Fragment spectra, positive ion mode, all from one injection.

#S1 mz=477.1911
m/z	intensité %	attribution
104.052	100.0
110.070	14.7	C5H8N3+
116.070	49.1	C5H10NO2+
127.086	18.2	C6H11N2O+
130.049	13.6
148.060	20.9	C5H10NO4+
197.092	37.9
197.129	13.4
213.124	28.2
229.097	17.0
ID: Ion formula probably C20H30N4NaO8+. This ion alone may not settle the call. Retention time: 254 s.

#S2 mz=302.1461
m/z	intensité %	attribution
116.070	48.4	C5H10NO2+ (C11H10N2O lost)
118.063	15.3	C8H8N+ (C8H12N2O3 lost)
128.049	17.9	C9H6N+ (C7H14N2O3 lost)
130.065	17.2	C9H8N+ (C7H12N2O3 lost)
132.044	31.9	C8H6NO+ (C8H14N2O2 lost)
144.102	14.5	C7H14NO2+ (C9H6N2O lost)
146.059	58.0	C9H8NO+ (C7H12N2O2 lost)
159.091	30.2	C10H11N2+ (C6H9NO3 lost)
174.055	100.0	C10H8NO2+ (C6H12N2O lost)
188.071	22.3	C11H10NO2+ (C5H10N2O lost)
ID: Tentatively trp-pro, NC(Cc1c[nH]c2ccccc12)C(=O)N1CCCC1C(=O)O or a related isomer (C16H19N3O3, [M+H]+). This scan alone may not settle the call. Retention time: 256 s.
Ranked candidates for C16H19N3O3 [M+H]+: trp-pro, NC(Cc1c[nH]c2ccccc12)C(=O)N1CCCC1C(=O)O: 53%; none of these: 47%

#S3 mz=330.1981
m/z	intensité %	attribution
100.111	7.6	C6H14N+
110.071	6.1	C5H8N3+
116.070	22.3	C5H10NO2+
118.086	11.0	C5H12NO2+
120.079	6.4	C8H10N+
128.106	100.0	C7H14NO+
129.107	7.6
170.061	8.6	C11H8NO+ (C4H20N2O4 lost)
185.128	8.6	C9H17N2O2+ (C6H11NO3 lost)
217.118	12.0	C9H17N2O4+ (C6H11NO lost)
ID: Ion formula probably C15H28N3O5+. Retention time: 256 s.

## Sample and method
Organism: Photorhabdus or Xenorhabdus
Mass spectrometer: impact
Preparation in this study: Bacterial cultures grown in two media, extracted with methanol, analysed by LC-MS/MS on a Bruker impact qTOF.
Material: bacterial culture extract
Extract: methanol
Method: Bruker impact qTOF LC-MS/MS
Title: PhotoXeno Thai screen
Repository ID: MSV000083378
